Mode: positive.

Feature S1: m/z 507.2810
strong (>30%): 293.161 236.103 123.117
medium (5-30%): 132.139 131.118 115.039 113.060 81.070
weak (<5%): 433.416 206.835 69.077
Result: Small ions: 131.118 C6H15N2O+, 123.117 C9H15+, 113.060 C6H9O2+, 81.070 C6H9+. Candidate ion formulas, none certain: C25H39N4O7+ (73% of fragment height). Eluted at 1.1 min. CE 30.

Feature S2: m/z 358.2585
strong (>30%): 144.139 [C8H18NO+] 144.102 [C7H14NO2+] 88.112 [C5H14N+]
medium (5-30%): 123.117 [C9H15+] 98.106
Result: Tentative composition C19H36NO5+. Estimated probability 0.57. The spectrum may be mixed. Eluted at 1.1 min. CE 30.

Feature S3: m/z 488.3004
strong (>30%): 74.096 [C4H12N+]
medium (5-30%): 119.085 [C9H11+]
Result: Tentative composition C28H42NO6+. A better scan would help confirm this. Estimated probability 0.79. Eluted at 1.1 min. CE 30.

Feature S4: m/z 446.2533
strong (>30%): 135.080 [C9H11O+] 119.085 [C9H11+]
medium (5-30%): 129.055 [C6H9O3+] 113.059 [C6H9O2+]
weak (<5%): 415.214 281.142 253.134 223.113 120.089 99.044 [C5H7O2+] 88.112 69.033
Result: Likely formula C25H32O6 ([M+NH4]+, ion C25H36NO6+). Estimated probability 0.87. Eluted at 1.1 min. CE 30.
Ranked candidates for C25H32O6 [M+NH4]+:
  Cc1ccc(C2OC(C(O)CO)C3OC(c4ccc(C)c(C)c4)OC(C)C3O2)cc1C 0.13
  Cc1ccc(C2OC3COC(c4ccc(C(C)C)cc4)OC3C(C(O)CO)O2)cc1C 0.09
  Cc1ccc(C2OCC3OC(c4ccc(C(C)C)cc4)OC(C(O)CO)C3O2)cc1C 0.05
  none of these 0.73

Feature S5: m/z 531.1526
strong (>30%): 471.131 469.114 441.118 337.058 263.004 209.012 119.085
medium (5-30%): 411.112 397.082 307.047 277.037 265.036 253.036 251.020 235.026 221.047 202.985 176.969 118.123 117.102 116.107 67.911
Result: Neutral losses: C2H4O2 to 471.131. Small ions: 119.085 C9H11+, 117.102 C5H13N2O+, 116.107 C6H14NO+. Eluted at 1.1 min. CE 30.

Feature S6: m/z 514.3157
strong (>30%): 100.112 [C6H14N+]
medium (5-30%): 119.085 [C9H11+]
weak (<5%): 454.152 347.260 300.183 287.258 135.081 [C9H11O+] 102.127 83.085 [C6H11+] 82.028
Result: Tentative composition C30H44NO6+. Estimated probability 0.81. Eluted at 1.1 min. CE 30.

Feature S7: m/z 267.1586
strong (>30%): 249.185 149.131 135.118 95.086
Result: Tentative composition C15H23O4+. A better scan would help confirm this. The spectrum may be mixed. Eluted at 1.1 min. CE 30.

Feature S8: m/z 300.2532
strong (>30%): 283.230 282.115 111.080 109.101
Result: Ion formula C17H34NO3+; adduct and structure open. Eluted at 1.1 min. CE 30.

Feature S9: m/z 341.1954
strong (>30%): 217.127 216.123 171.102 [C9H15O3+] 155.108 113.120 99.080 [C6H11O+] 83.085 [C6H11+] 81.070 [C6H9+] 69.070 [C5H9+] 55.018 [C3H3O+]
Result: Tentative composition C18H29O6+. Estimated probability 0.81. Eluted at 1.1 min. CE 30.

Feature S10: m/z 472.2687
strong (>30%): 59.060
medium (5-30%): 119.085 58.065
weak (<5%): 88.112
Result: Small ions: 119.085 C9H11+, 59.060 C2H7N2+, 58.065 C3H8N+. Eluted at 1.1 min. CE 30.

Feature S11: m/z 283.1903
strong (>30%): 135.081 [C9H11O+] 123.117 [C9H15+] 123.081 [C8H11O+] 121.101 [C9H13+] 115.075 [C6H11O2+] 113.096 [C7H13O+] 109.101 [C8H13+] 104.993 97.101 [C7H13+] 97.065 [C6H9O+] 95.085 [C7H11+] 83.049 [C5H7O+]
Result: Tentative composition C16H27O4+. Estimated probability 0.83. The spectrum may be mixed. Eluted at 1.1 min. CE 30.

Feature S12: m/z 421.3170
strong (>30%): 376.259 [C21H34N3O3+ loss of C2H7N]
weak (<5%): 377.263
Result: Tentative composition C23H41N4O3+. Estimated probability 0.51. Eluted at 1.1 min. CE 30.

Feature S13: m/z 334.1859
strong (>30%): 253.130 [C13H19NO4+•] 131.069 [C6H11O3+] 115.076 [C6H11O2+] 101.060 [C5H9O2+] 97.065 [C6H9O+] 95.085 [C7H11+]
Result: Tentative composition C15H28NO7+. A better scan would help confirm this. Estimated probability 0.74. Eluted at 1.1 min. CE 30.

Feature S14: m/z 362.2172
strong (>30%): 356.961 310.072 306.861 304.281 184.170 [C11H22NO+] 101.060 [C5H9O2+] 99.044 [C5H7O2+] 97.065 [C6H9O+] 69.070 [C5H9+]
Result: Tentative composition C17H32NO7+. Estimated probability 0.59. Eluted at 1.1 min. CE 30.
Ranked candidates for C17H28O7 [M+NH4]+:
  [6-oxo-6-(2-prop-2-enoyloxyethoxy)hexyl] 6-hydroxyhexanoate, C=CC(=O)OCCOC(=O)CCCCCOC(=O)CCCCCO 0.22
  none of these 0.78

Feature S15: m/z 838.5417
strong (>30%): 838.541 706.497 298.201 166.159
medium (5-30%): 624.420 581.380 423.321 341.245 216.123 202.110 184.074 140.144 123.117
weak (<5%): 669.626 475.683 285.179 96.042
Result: Neutral losses: C5H8O4 to 706.497. Small ions: 166.159 C11H20N+. Eluted at 1.1 min. CE 30.

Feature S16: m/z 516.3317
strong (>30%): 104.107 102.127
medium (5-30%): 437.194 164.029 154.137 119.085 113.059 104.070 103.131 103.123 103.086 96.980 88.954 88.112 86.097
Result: Candidate ion formulas, none certain: C30H46NO6+ (60% of fragment height). Under C30H46NO6+: main product ions: 119.085 C9H11+, 113.059 C6H9O2+, 104.107 C5H14NO+, 104.070 C4H10NO2+, 102.127 C6H16N+, 88.112 C5H14N+, 86.097 C5H12N+. Eluted at 1.1 min. CE 30.

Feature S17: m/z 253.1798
strong (>30%): 253.180 [C15H25O3+ (precursor)] 196.806 170.844 131.154 125.059 [C7H9O2+] 123.117 [C9H15+] 115.075 [C6H11O2+] 109.102 [C8H13+] 92.931
Result: Tentative composition C15H25O3+. Estimated probability 0.88. Eluted at 1.1 min. CE 30.

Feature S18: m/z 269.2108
strong (>30%): 251.200 [C16H27O2+ loss of H2O] 173.118 155.107 141.127 [C9H17O+] 127.112 [C8H15O+] 123.117 [C9H15+] 115.075 [C6H11O2+] 109.101 [C8H13+] 97.065 [C6H9O+] 83.085 [C6H11+] 69.069 [C5H9+]
Result: Tentative composition C16H29O3+. Estimated probability 0.84. The spectrum may be mixed. Eluted at 1.1 min. CE 30.

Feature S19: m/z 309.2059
strong (>30%): 309.205 [C18H29O4+ (precursor)] 300.256 253.733 249.059 135.080 [C9H11O+] 123.116 [C9H15+] 63.979
Result: Tentative composition C18H29O4+. A better scan would help confirm this. Estimated probability 0.88. Eluted at 1.2 min. CE 30.

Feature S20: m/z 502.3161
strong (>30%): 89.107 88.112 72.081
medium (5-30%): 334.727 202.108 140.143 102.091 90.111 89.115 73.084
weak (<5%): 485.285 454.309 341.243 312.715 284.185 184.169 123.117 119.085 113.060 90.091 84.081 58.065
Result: Small ions: 140.143 C9H18N+, 102.091 C5H12NO+, 89.107 C4H13N2+, 88.112 C5H14N+, 72.081 C4H10N+. Eluted at 1.2 min. CE 30.

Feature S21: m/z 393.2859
strong (>30%): 376.259 [C21H34N3O3+ loss of NH3]
medium (5-30%): 377.262
weak (<5%): 253.130
Result: Tentative composition C21H37N4O3+. Estimated probability 0.68. Eluted at 1.2 min. CE 30.

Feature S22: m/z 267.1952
strong (>30%): 267.195 [C16H27O3+ (precursor)] 250.218 249.185 [C16H25O2+ loss of H2O] 137.096 [C9H13O+] 135.116 [C10H15+] 123.080 [C8H11O+] 109.101 [C8H13+] 57.933
Result: Tentative composition C16H27O3+. Estimated probability 0.79. Eluted at 1.2 min. CE 30.
Ranked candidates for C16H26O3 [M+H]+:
  3,5-diethyl-5-(2-ethyl-5-oxohexyl)furan-2-one, CCC1=CC(CC)(CC(CC)CCC(C)=O)OC1=O 0.16
  CCCC1OC1C(=O)C1(O)CC2CCC1(C)C2(C)C 0.11
  CC1C(C)C2OC1C1C3OC(CC3C(C)(C)O)C21C 0.04
  none of these 0.69

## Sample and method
Organism: Caenorhabditis elegans
MS platform: Thermo Orbitrap ID-X Tribrid
Time: day 1 adult
Method: positive mode lipidomics, C18
Medium: NGM plates with OP50, 51 mM NaCl
Material: whole worms (day 1 adults)
Genotype: wild type
Run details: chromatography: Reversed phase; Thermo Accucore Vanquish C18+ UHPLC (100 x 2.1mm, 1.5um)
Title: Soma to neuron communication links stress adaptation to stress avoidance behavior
